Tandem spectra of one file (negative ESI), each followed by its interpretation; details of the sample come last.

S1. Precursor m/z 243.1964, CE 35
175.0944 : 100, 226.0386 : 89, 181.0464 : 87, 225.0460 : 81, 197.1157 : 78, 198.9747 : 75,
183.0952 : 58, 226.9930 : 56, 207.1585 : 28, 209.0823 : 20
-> Best ion formula, uncertain: C14H27O3-. Some main peaks are unassigned, so the spectrum may be mixed. Observed at 88.1 min.

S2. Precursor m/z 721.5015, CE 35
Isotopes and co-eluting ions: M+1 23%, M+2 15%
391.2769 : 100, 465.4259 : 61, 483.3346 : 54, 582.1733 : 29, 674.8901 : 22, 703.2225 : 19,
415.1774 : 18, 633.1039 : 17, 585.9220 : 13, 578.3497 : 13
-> Best ion formula, uncertain: C38H74O10P-. This scan alone may not settle the call. Observed at 86.6 min.

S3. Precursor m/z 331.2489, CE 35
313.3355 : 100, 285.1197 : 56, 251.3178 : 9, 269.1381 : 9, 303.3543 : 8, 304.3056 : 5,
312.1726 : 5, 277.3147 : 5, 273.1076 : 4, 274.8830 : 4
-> Best ion formula, uncertain: C18H35O5-. This ion alone may not settle the call. Some main peaks are unassigned, so the spectrum may be mixed. Observed at 88.6 min.

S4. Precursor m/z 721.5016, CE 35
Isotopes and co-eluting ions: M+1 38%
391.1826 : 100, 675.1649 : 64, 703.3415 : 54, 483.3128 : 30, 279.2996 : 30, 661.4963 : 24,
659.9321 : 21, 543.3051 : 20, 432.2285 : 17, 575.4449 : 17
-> Best ion formula, uncertain: C38H74O10P-. Some main peaks are unassigned, so the spectrum may be mixed. Observed at 88.8 min.

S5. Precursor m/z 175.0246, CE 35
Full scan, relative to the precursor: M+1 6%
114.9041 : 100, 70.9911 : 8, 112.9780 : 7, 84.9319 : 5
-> Best ion formula, uncertain: C6H7O6-. This scan alone may not settle the call. Some main peaks are unassigned, so the spectrum may be mixed. Observed at 87.5 min.

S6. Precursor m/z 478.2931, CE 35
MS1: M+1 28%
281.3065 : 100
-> Ion formula C23H45NO7P-; adduct and structure open. This scan alone may not settle the call. Observed at 86.3 min.

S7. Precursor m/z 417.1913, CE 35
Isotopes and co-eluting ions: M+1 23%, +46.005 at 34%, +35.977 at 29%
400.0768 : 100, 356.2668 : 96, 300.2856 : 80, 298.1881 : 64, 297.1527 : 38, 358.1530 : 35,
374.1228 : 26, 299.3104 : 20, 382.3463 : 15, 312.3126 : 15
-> Best ion formula, uncertain: C23H29O7-. Some main peaks are unassigned, so the spectrum may be mixed. Observed at 87.2 min.

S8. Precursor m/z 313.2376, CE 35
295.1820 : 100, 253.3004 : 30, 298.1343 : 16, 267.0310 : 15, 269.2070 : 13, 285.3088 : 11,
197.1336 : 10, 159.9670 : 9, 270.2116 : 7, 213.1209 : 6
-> Best ion formula, uncertain: C18H33O4-. This scan alone may not settle the call. Some main peaks are unassigned, so the spectrum may be mixed. Observed at 89.2 min.

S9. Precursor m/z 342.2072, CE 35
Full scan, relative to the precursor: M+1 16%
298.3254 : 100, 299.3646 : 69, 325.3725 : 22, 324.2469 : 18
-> Best ion formula, uncertain: C21H28NO3-. This scan alone may not settle the call. Some main peaks are unassigned, so the spectrum may be mixed. Observed at 88.9 min.

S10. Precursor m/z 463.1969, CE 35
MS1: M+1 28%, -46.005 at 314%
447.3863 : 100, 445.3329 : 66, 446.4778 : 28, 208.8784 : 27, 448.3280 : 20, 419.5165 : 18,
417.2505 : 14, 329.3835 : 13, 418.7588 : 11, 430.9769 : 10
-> Best ion formula, uncertain: C24H31O9-. This ion alone may not settle the call. Some main peaks are unassigned, so the spectrum may be mixed. Observed at 87.0 min.

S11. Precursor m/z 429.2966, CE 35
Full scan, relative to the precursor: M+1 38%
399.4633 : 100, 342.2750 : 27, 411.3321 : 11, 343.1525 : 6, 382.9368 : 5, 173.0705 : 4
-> Best ion formula, uncertain: C22H41N2O6-. This scan alone may not settle the call. Some main peaks are unassigned, so the spectrum may be mixed. Observed at 86.4 min.

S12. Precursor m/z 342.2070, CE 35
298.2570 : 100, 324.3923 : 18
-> Best ion formula, uncertain: C21H28NO3-. This scan alone may not settle the call. Some main peaks are unassigned, so the spectrum may be mixed. Observed at 88.8 min.

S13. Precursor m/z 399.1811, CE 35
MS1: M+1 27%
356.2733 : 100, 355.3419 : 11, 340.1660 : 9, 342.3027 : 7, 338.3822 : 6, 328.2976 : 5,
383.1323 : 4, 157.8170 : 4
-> Ion formula C23H27O6-; adduct and structure open. This ion alone may not settle the call. Some main peaks are unassigned, so the spectrum may be mixed. Observed at 87.8 min.

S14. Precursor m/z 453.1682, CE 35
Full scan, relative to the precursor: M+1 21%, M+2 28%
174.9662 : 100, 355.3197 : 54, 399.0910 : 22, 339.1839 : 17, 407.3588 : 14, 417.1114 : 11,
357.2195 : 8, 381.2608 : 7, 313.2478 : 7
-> Ion formula C23H30ClO7-; adduct and structure open. This ion alone may not settle the call. Observed at 87.7 min.

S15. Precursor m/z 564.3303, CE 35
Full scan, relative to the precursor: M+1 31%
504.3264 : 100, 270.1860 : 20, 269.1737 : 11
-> Best ion formula, uncertain: C27H51NO9P-. This scan alone may not settle the call. Observed at 86.3 min.

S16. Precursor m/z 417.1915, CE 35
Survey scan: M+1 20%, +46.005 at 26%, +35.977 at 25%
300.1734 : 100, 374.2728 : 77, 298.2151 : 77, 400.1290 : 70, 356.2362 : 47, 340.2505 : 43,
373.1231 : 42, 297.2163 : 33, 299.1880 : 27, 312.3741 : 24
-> Best ion formula, uncertain: C23H29O7-. This scan alone may not settle the call. Some main peaks are unassigned, so the spectrum may be mixed. Observed at 87.2 min.

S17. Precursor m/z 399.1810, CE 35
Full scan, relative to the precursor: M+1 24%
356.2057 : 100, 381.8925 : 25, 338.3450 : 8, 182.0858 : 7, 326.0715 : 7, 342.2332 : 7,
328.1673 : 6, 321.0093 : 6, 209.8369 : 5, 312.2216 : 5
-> Best ion formula, uncertain: C23H27O6-. Some main peaks are unassigned, so the spectrum may be mixed. Observed at 87.8 min.

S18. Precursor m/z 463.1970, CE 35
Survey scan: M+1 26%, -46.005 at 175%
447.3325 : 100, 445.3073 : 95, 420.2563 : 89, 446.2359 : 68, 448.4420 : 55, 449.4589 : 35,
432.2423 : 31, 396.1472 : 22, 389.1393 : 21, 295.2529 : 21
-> Best ion formula, uncertain: C24H31O9-. Some main peaks are unassigned, so the spectrum may be mixed. Observed at 87.4 min.

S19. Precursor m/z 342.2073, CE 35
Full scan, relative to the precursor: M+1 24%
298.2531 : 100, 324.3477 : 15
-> Best ion formula, uncertain: C21H28NO3-. This scan alone may not settle the call. Some main peaks are unassigned, so the spectrum may be mixed. Observed at 88.9 min.

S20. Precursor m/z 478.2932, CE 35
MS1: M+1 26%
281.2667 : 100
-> Best ion formula, uncertain: C23H45NO7P-. This scan alone may not settle the call. Observed at 86.9 min.

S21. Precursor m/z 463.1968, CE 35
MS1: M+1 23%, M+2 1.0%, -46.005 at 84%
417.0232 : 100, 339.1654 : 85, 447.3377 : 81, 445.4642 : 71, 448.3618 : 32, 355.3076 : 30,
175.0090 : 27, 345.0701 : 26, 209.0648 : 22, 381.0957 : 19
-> Ion formula C24H31O9-; adduct and structure open. This ion alone may not settle the call. Some main peaks are unassigned, so the spectrum may be mixed. Observed at 87.5 min.

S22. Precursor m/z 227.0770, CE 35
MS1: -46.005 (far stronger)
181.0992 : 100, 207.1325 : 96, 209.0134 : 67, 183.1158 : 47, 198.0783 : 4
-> Ion formula C7H15O8-; adduct and structure open. This ion alone may not settle the call. Some main peaks are unassigned, so the spectrum may be mixed. Observed at 88.4 min.

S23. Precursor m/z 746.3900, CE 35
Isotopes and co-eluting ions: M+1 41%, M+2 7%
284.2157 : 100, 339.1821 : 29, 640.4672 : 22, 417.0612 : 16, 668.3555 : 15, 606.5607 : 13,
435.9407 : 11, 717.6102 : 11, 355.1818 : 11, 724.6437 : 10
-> Formula candidates: C43H56NO10- (47% of fragment height). The first would be C43H57NO10 as [M-H]-. Assuming C43H56NO10-: fragment formulas: 417.0612 C23H13O8-, 339.1821 C18H27O6-. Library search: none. Observed at 87.5 min.

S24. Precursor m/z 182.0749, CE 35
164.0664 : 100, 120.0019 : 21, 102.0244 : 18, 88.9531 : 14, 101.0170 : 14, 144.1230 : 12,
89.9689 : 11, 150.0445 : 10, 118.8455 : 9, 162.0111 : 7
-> Best ion formula, uncertain: C6H13O6-. What was isolated is the M+1 isotope of that ion. Observed at 89.0 min.

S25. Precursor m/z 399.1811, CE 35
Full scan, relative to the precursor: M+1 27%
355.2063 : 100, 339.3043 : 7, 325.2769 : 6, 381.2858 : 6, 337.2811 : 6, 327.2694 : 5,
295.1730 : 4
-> Ion formula C23H27O6-; adduct and structure open. This ion alone may not settle the call. Some main peaks are unassigned, so the spectrum may be mixed. Observed at 87.7 min.

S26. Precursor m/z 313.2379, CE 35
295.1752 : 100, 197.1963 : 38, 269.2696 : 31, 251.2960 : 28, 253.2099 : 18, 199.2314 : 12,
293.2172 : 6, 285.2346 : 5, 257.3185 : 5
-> Best ion formula, uncertain: C18H33O4-. This scan alone may not settle the call. Some main peaks are unassigned, so the spectrum may be mixed. Observed at 88.3 min.

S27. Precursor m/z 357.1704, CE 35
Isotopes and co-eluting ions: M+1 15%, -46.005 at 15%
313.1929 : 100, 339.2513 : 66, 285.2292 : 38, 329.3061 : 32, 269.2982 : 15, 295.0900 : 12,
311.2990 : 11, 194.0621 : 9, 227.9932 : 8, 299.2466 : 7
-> Best ion formula, uncertain: C21H25O5-. This scan alone may not settle the call. Some main peaks are unassigned, so the spectrum may be mixed. Observed at 87.7 min.

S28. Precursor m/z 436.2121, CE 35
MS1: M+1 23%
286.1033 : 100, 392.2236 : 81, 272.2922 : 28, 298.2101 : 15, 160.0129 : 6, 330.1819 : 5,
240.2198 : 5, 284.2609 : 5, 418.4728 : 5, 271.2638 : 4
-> Neutral losses: CO2 to 392.2236. Formula candidates: C18H34N3O7S- (61% of fragment height). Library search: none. Observed at 86.5 min.

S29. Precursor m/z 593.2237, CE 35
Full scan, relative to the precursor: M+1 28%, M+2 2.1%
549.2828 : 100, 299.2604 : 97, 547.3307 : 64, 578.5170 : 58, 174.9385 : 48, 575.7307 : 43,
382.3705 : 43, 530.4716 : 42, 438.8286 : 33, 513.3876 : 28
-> Best ion formula, uncertain: C29H37O13-. Some main peaks are unassigned, so the spectrum may be mixed. Observed at 87.6 min.

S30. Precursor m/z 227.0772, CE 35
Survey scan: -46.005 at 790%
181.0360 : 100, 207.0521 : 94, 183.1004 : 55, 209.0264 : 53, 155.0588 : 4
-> Ion formula C7H15O8-; adduct and structure open. This ion alone may not settle the call. Observed at 89.0 min.

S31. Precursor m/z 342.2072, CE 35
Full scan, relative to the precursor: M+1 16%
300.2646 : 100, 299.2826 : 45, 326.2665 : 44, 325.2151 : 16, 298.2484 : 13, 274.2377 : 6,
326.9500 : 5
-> Best ion formula, uncertain: C21H28NO3-. This scan alone may not settle the call. Some main peaks are unassigned, so the spectrum may be mixed. Observed at 88.9 min.

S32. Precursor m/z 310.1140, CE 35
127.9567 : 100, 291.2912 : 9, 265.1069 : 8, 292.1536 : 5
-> Formula candidates: C12H24NO4S2- (39% of fragment height). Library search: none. Observed at 86.6 min.

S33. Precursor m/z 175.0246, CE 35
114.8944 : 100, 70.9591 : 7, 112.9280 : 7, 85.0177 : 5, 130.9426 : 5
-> Best ion formula, uncertain: C6H7O6-. This scan alone may not settle the call. Some main peaks are unassigned, so the spectrum may be mixed. Observed at 87.0 min.

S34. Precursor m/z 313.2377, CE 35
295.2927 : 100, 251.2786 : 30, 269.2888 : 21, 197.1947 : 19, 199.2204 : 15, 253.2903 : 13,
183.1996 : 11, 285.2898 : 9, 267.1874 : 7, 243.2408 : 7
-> Best ion formula, uncertain: C18H33O4-. Some main peaks are unassigned, so the spectrum may be mixed. Observed at 86.4 min.

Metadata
Listed for the study as a whole: Petroselinum crispum, blank sample
MS platform: LTQ-FT (Thermo Fisher Scientific)
This injection: treatment: cultivation shelf grown; organism: Petroselinum crispum; cultivar: Paramount; tissue: root
Data set: LC-MS analysis of parsley
